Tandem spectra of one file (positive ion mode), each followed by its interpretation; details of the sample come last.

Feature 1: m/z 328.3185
69.0717 (5)  83.0870 (5)  107.0888 (6)  121.1002 (7)(C9H13+)  135.1183 (8)  195.0343 (11)  247.2414 (32)(C18H31+ (C2H11NO2 lost))  265.2528 (26)(C18H33O+ (C2H9NO lost))  311.2968 (100)(C20H39O2+ (NH3 lost))  328.3159 (12)
Result: Probably FA 18:1 ethyl ester, C20H38O2, as [M+NH4]+. Confidence 0.71. RT = 326 s

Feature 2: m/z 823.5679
262.2510 (12)  423.3436 (22)  528.5066 (11)  546.5353 (17)  708.5737 (100)  708.6107 (10)  726.5308 (20)(C41H76NO7S+ (CH7NO4 lost))  726.5815 (34)(C41H78N2O8+•)  806.5377 (54)  823.5595 (28)
Result: Tentatively the lipid SHexCer 36:2;O2 (C42H79NO11S, [M+NH4]+). Confidence 0.58. RT = 310 s

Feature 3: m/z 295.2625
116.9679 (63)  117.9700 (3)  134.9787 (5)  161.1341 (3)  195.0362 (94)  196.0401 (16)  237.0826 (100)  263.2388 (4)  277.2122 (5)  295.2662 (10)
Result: Tentative composition C19H35O2+. Another ion of the same compound would help confirm this. Some main peaks are unassigned, so the spectrum may be mixed. RT = 255 s

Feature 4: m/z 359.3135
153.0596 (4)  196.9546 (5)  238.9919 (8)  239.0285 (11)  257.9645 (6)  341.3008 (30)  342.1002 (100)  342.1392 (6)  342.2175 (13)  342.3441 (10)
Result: Tentative composition C21H43O4+. The call may need more than this one scan. RT = 311 s

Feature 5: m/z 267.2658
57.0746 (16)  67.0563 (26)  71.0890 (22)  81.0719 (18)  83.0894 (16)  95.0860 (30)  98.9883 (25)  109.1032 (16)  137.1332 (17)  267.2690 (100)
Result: The ion is C18H35O+. A better scan would help confirm this. Some main peaks are unassigned, so the spectrum may be mixed. RT = 223 s

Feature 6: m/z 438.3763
89.0573 (7)  100.1120 (11)  127.1118 (6)(C8H15O+)  133.0873 (22)  149.0207 (9)  239.1489 (79)(C10H23O6+)  403.2552 (9)  421.3438 (12)  421.3588 (15)  438.3764 (100)(precursor)
Result: C23H52NO6+; most likely C23H48O6 as [M+NH4]+. No structure assigned. Class: Organooxygen compounds. A better scan would help confirm this. Confidence 0.88. RT = 250 s.
Chance of each structure for C23H48O6 [M+NH4]+: 2-[2-[2-[2-(2-tridecoxyethoxy)ethoxy]ethoxy]ethoxy]ethanol, CCCCCCCCCCCCCOCCOCCOCCOCCOCCO (0.16); CCCCCCCCCCCC(C)OCCOCCOCCOCCOCCO (in silico) (0.07); CC(C)CC(C)CCCC(C)CCOCCOCCOCCOCCOCCO (0.03); none of these (0.74)

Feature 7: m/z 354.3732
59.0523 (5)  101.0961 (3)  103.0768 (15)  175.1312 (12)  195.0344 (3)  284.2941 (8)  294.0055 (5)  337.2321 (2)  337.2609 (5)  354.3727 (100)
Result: C23H48NO+; most likely C23H47NO as [M+H]+. No structure assigned. RT = 311 s

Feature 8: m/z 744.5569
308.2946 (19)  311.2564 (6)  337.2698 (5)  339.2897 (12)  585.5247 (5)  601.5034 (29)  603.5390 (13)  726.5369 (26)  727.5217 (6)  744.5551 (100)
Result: Neutral losses: C2H8NO4P to 603.5390. RT = 333 s

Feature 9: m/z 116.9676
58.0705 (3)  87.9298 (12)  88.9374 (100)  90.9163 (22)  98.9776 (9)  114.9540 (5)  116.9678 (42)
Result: Likely inorganic or metal-containing ion. Confidence 0.80. RT = 216 s

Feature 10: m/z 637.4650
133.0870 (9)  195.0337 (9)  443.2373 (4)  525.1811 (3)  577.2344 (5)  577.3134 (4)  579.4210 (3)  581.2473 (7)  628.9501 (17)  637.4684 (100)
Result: Unassigned. RT = 218 s

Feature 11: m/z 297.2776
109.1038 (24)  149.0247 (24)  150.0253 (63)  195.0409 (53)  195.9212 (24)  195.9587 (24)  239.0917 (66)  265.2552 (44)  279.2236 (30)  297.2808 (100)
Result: Tentative composition C19H37O2+. Some main peaks are unassigned, so the spectrum may be mixed. RT = 298 s

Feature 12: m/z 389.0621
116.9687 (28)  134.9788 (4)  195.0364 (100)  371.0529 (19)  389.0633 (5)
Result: Possibly a dimer of the ion at 195.0364. Neutral losses: H2O to 371.0529. RT = 326 s

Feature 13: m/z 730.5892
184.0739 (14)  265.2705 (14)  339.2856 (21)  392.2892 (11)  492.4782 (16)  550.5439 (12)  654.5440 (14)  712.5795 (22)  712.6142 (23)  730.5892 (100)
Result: Neutral losses: H2O to 712.5795. RT = 335 s

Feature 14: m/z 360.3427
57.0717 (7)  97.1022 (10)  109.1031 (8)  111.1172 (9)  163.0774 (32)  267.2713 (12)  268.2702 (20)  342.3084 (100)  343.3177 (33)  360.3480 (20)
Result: Neutral losses: NH3 to 343.3177. Fragments with one fitting formula: 111.1172 C8H15+, 97.1022 C7H13+. RT = 216 s

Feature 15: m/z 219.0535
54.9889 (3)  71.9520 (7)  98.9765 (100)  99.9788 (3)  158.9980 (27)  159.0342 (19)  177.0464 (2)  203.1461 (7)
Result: Likely metal adduct ion. Confidence 0.60. RT = 311 s

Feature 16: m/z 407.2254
59.0639 (14)  78.9694 (15)  136.9724 (92)(C3H5O2S2+)  164.9667 (100)(C4H5O3S2+)  182.9789 (54)(C4H7O4S2+)  195.0358 (32)  295.0973 (17)  295.1080 (43)  324.9634 (14)  366.3280 (19)
Result: [M+H]+ of C20H38O4S2; a weak lead is CCCCC(CC)COC(=O)CSSCC(=O)OCC(CC)CCCC or something close to it. Class: Carboxylic acids and derivatives. Confidence 0.50. RT = 246 s.
Chance of each structure for C20H38O4S2 [M+H]+: CCCCC(CC)COC(=O)CSSCC(=O)OCC(CC)CCCC (0.40); none of these (0.60)

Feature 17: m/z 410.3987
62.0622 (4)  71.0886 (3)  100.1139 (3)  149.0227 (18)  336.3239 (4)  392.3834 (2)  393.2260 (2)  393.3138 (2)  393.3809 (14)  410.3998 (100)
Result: Tentative composition C26H52NO2+. RT = 321 s

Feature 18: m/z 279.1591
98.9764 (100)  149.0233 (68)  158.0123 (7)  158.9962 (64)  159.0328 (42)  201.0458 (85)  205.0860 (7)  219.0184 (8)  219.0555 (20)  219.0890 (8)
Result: Likely calcium adduct ion: CaC10H27N2O4+. Confidence 0.73. RT = 313 s

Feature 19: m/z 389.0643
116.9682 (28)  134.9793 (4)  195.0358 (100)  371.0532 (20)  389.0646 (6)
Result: Possibly a dimer of the ion at 195.0358. RT = 219 s

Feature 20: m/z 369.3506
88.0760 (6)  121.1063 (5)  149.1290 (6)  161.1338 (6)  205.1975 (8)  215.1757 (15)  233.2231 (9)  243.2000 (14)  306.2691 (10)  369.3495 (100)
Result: The ion is C27H45+. A better scan would help confirm this. RT = 249 s

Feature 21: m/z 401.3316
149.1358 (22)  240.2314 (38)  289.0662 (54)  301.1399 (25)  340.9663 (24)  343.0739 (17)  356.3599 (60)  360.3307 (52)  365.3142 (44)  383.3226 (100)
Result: Neutral losses: H2O to 383.3226, 2 H2O to 365.3142. RT = 258 s

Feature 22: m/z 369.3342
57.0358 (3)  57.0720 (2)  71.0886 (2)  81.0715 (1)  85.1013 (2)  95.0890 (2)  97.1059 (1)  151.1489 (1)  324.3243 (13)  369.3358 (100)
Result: Tentative composition C23H45O3+. Another ion of the same compound would help confirm this. RT = 285 s

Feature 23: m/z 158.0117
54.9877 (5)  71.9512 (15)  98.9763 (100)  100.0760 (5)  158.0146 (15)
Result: Likely inorganic or metal-containing ion. Confidence 0.80. RT = 303 s

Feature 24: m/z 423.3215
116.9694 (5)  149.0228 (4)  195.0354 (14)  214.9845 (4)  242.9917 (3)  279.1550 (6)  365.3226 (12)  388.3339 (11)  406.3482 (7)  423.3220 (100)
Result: The ion is C27H44NaO2+. Another ion of the same compound would help confirm this. RT = 214 s

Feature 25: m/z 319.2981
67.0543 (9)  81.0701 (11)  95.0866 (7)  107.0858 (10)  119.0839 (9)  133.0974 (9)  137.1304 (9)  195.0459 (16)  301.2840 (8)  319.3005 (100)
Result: Tentative composition C22H39O+. RT = 240 s

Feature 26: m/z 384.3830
57.0726 (1)  62.0620 (11)  310.3130 (1)(C20H40NO+ (C4H10O lost))  366.3735 (6)(C24H48NO+ (H2O lost))  367.3571 (11)(C24H47O2+ (NH3 lost))  384.3828 (100)(precursor)
Result: [M+H]+ of C24H49NO2; a weak lead is NAE 22:0, CCCCCCCCCCCCCCCCCCCCCC(=O)NCCO or something close to it. Confidence 0.69. RT = 314 s.
Chance of each structure for C24H49NO2 [M+H]+: NAE 22:0, CCCCCCCCCCCCCCCCCCCCCC(=O)NCCO (0.69); none of these (0.31)

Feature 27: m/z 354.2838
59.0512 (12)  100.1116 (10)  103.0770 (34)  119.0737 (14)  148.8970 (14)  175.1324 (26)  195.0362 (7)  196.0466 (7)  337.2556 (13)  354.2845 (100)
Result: Tentative composition C17H40NO6+. A better scan would help confirm this. RT = 321 s

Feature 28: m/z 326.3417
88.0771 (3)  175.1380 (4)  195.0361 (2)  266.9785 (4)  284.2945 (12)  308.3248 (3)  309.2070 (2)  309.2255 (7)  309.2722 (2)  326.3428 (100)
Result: Tentative composition C21H44NO+. A better scan would help confirm this. RT = 268 s

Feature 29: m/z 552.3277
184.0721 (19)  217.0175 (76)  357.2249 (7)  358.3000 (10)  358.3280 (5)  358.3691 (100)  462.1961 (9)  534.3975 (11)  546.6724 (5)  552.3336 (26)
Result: Formula candidates: C26H51NO9P+ 0.25. RT = 237 s

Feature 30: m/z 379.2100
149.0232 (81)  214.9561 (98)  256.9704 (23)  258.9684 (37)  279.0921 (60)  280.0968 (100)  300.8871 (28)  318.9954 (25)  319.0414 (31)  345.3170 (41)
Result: Tentative composition C21H31O6+. RT = 263 s

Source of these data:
Organism: Mus musculus
Study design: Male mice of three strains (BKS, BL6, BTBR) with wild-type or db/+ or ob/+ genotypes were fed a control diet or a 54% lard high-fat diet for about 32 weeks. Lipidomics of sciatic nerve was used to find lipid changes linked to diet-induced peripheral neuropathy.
Sample metadata: strain: BL6 (C57BL/6J); material: sciatic nerve; treatment: high-fat diet (54% kcal lard); genotype: db/+ heterozygote; method: QTOF positive mode; time: 36 weeks of age
Data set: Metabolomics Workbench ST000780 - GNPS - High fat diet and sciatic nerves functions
